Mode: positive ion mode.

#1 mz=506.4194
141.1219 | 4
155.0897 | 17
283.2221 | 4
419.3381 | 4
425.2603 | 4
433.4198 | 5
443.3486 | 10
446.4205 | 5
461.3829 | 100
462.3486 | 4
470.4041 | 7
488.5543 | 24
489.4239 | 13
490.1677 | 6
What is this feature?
Ranked ion formulas (unconfirmed): C31H56NO4+ (score 0.23, explains 34%). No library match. RT 2115 s.

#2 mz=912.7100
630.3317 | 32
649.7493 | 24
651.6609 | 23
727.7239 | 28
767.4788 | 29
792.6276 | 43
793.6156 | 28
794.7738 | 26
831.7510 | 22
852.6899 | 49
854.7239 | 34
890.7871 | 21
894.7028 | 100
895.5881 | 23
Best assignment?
Tentative composition C52H98NO11+. RT 2425 s.

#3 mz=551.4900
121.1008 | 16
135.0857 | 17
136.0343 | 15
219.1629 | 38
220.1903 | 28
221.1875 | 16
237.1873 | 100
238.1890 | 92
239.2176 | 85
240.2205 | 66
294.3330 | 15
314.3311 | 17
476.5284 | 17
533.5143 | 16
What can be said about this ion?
Small ions: 121.1008 C9H13+. No confident formula. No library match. RT 2254 s.

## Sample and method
Sample origin: Mus musculus
Acquired on: LTQ Orbitrap Velos
Time: 4 days
Material: lung
Method: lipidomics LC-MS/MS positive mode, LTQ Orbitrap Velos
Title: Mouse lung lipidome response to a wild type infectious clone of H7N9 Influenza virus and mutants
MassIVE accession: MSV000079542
